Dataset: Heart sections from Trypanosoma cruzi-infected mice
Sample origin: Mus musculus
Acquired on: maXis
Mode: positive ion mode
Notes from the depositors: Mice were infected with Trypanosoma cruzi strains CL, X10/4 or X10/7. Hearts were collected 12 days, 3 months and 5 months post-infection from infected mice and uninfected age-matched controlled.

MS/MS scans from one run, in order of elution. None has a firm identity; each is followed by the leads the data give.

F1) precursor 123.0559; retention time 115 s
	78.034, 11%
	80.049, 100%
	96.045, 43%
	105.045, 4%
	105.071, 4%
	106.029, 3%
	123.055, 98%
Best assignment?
Precursor loses HCN to 96.045, CH3NO to 78.034. Likely Nicotinamide, NC(=O)c1cccnc1 (C6H6N2O, [M+H]+). Likely class: Pyridines and derivatives.
Candidates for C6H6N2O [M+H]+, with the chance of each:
Nicotinamide, NC(=O)c1cccnc1: 0.90
not listed: 0.10

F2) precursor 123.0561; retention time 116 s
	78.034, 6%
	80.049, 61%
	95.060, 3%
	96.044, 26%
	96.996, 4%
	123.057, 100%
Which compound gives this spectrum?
Precursor loses HCN to 96.044. Likely Nicotinamide, NC(=O)c1cccnc1 (C6H6N2O, [M+H]+). Likely class: Pyridines and derivatives.
Candidates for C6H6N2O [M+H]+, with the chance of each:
Nicotinamide, NC(=O)c1cccnc1: 0.89
not listed: 0.11

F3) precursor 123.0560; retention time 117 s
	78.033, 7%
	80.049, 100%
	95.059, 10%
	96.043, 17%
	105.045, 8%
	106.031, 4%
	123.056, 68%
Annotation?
Precursor loses HNCO to 80.049. Likely Nicotinamide, NC(=O)c1cccnc1 (C6H6N2O, [M+H]+). Likely class: Pyridines and derivatives.
Candidates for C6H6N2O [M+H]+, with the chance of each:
Nicotinamide, NC(=O)c1cccnc1: 0.89
not listed: 0.11

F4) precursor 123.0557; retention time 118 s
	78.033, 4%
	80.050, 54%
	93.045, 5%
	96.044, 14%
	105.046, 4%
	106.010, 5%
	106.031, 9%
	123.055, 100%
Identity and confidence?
Precursor loses HCN to 96.044, HNCO to 80.050. Likely Nicotinamide, NC(=O)c1cccnc1 (C6H6N2O, [M+H]+). Likely class: Pyridines and derivatives.
Candidates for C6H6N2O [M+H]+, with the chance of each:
Nicotinamide, NC(=O)c1cccnc1: 0.88
not listed: 0.12

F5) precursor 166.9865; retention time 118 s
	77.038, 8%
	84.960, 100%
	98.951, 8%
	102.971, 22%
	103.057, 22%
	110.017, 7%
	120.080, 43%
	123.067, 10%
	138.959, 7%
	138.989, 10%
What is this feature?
Reads as inorganic or metal-containing ion.

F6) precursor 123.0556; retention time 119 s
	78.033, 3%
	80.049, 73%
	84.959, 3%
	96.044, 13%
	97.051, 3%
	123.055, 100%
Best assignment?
Precursor loses HCN to 96.044, HNCO to 80.049. Likely Nicotinamide, NC(=O)c1cccnc1 (C6H6N2O, [M+H]+). Likely class: Pyridines and derivatives.
Candidates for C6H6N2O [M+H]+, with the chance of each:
Nicotinamide, NC(=O)c1cccnc1: 0.89
not listed: 0.11

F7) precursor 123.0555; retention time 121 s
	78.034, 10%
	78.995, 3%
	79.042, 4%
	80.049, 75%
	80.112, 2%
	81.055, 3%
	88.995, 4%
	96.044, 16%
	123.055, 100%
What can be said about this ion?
Precursor loses HCN to 96.044, HNCO to 80.049, CH3NO to 78.034. Likely Nicotinamide, NC(=O)c1cccnc1 (C6H6N2O, [M+H]+). Likely class: Pyridines and derivatives.
Candidates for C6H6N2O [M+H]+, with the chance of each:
Nicotinamide, NC(=O)c1cccnc1: 0.90
not listed: 0.10

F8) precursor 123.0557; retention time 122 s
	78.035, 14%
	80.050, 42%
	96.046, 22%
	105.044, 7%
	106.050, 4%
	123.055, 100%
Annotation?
Precursor loses HCN to 96.046, HNCO to 80.050, CH3NO to 78.035. Likely Nicotinamide, NC(=O)c1cccnc1 (C6H6N2O, [M+H]+). Likely class: Pyridines and derivatives.
Candidates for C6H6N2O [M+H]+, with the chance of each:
Nicotinamide, NC(=O)c1cccnc1: 0.89
not listed: 0.11

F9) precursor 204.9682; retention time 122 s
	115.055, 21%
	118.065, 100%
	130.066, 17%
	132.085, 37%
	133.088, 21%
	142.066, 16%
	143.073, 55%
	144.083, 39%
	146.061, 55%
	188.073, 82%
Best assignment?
No confident match or formula.

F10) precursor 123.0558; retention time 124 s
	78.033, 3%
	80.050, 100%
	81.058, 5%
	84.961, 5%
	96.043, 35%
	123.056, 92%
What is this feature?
Precursor loses HNCO to 80.050. Likely Nicotinamide, NC(=O)c1cccnc1 (C6H6N2O, [M+H]+). Likely class: Pyridines and derivatives.
Candidates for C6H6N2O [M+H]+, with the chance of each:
Nicotinamide, NC(=O)c1cccnc1: 0.89
not listed: 0.11

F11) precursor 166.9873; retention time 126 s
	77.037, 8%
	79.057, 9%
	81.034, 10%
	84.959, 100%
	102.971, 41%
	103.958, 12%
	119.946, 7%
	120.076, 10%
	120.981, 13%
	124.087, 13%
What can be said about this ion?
Reads as inorganic or metal-containing ion.

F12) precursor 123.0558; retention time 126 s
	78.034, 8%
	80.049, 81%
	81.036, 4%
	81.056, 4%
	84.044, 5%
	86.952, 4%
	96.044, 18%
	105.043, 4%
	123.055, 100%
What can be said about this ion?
Precursor loses HCN to 96.044, HNCO to 80.049, CH3NO to 78.034. Likely Nicotinamide, NC(=O)c1cccnc1 (C6H6N2O, [M+H]+). Likely class: Pyridines and derivatives.
Candidates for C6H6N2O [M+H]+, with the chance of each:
Nicotinamide, NC(=O)c1cccnc1: 0.89
not listed: 0.11

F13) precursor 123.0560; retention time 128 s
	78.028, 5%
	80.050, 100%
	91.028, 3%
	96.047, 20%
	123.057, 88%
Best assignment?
Precursor loses HNCO to 80.050. Likely Nicotinamide, NC(=O)c1cccnc1 (C6H6N2O, [M+H]+). Likely class: Pyridines and derivatives.
Candidates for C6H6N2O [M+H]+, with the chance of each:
Nicotinamide, NC(=O)c1cccnc1: 0.87
not listed: 0.13

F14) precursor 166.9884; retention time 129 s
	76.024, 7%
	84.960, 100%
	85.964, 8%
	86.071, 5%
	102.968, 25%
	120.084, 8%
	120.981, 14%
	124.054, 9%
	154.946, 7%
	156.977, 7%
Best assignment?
Reads as inorganic or metal-containing ion.

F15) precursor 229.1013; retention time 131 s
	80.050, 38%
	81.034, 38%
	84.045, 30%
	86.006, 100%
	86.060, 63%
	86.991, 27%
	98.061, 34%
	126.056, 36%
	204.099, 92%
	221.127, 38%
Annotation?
Fragments with one fitting formula: 86.060 C4H8NO+, 84.045 C4H6NO+.

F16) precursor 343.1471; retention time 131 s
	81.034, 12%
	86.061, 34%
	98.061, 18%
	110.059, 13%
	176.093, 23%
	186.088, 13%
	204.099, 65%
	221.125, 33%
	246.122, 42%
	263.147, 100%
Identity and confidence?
Fragments with one fitting formula: 86.061 C4H8NO+.

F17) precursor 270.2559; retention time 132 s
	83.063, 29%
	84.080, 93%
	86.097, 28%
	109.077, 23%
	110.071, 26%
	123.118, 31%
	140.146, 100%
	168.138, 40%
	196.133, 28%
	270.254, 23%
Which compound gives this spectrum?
Fragments with one fitting formula: 123.118 C9H15+, 86.097 C5H12N+, 84.080 C5H10N+.

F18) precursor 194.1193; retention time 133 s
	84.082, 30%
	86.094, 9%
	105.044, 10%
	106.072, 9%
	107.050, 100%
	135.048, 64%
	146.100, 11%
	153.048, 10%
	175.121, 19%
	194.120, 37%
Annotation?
Tentative composition C11H16NO2+.

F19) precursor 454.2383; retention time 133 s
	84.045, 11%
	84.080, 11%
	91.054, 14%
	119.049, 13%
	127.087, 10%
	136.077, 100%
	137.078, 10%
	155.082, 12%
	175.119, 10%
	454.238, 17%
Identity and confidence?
Fragments with one fitting formula: 84.080 C5H10N+, 84.045 C4H6NO+.

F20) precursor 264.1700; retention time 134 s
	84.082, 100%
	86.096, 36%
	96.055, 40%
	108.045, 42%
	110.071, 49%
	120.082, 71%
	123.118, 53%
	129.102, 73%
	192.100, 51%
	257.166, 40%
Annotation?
Fragments with one fitting formula: 123.118 C9H15+, 86.096 C5H12N+, 84.082 C5H10N+. Tentative formulas, best first: C14H22N3O2+ (score 0.09, explains 59%).

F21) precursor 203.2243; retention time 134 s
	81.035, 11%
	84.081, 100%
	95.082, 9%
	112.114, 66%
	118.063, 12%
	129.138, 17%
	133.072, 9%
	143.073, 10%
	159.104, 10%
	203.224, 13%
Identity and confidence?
Likely Spermine, NCCCNCCCCNCCCN (C10H26N4, [M+H]+). Likely class: Organonitrogen compounds. A better scan would help confirm this.
Candidates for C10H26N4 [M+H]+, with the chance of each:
Spermine, NCCCNCCCCNCCCN: 0.83
not listed: 0.17

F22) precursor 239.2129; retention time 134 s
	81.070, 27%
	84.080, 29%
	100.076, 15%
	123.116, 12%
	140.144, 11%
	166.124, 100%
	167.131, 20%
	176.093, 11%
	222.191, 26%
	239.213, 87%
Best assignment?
Fragments with one fitting formula: 140.144 C9H18N+, 84.080 C5H10N+. Tentative formulas, best first: C14H27N2O+ (score 0.41, explains 62%).

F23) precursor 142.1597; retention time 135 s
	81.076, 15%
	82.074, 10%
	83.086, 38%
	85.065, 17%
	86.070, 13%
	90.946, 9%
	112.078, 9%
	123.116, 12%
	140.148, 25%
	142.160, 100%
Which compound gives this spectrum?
Precursor loses C3H9N to 83.086. Tentative composition C9H20N+.

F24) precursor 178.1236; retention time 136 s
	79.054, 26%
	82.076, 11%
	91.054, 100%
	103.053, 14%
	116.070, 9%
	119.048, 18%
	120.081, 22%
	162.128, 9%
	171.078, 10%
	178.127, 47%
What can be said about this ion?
C11H16NO+; most likely C11H15NO as [M+H]+. No structure assigned.

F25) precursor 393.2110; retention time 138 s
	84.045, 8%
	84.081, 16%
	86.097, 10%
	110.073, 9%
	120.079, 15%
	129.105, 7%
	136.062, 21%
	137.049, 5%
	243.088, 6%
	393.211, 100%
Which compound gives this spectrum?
Fragments with one fitting formula: 86.097 C5H12N+, 84.081 C5H10N+, 84.045 C4H6NO+.

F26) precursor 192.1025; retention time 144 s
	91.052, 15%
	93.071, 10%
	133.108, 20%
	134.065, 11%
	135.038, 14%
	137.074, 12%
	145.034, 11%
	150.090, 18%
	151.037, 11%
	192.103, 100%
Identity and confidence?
Tentative composition C11H14NO2+. A better scan would help confirm this.

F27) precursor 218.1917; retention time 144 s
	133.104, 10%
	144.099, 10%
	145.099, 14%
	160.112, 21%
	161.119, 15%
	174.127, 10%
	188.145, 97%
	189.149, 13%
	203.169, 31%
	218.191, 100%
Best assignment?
C15H24N+; most likely C15H23N as [M+H]+. No structure assigned.

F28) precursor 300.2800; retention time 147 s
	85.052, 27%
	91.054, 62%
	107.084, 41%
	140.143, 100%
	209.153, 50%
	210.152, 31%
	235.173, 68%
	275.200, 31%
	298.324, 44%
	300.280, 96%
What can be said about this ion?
Unknown.

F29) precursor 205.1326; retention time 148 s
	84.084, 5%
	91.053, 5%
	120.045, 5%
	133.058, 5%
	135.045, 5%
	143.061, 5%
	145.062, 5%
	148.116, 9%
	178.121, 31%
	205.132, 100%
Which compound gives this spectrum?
Precursor loses HCN to 178.121. Tentative composition C12H17N2O+. A better scan would help confirm this.

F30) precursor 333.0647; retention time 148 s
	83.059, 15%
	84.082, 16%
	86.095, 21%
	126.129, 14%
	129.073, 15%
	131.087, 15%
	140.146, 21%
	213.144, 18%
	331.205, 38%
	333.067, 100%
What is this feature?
Composition C12H14N4NaO4S+; not identified further. Another ion of the same compound would help confirm this.
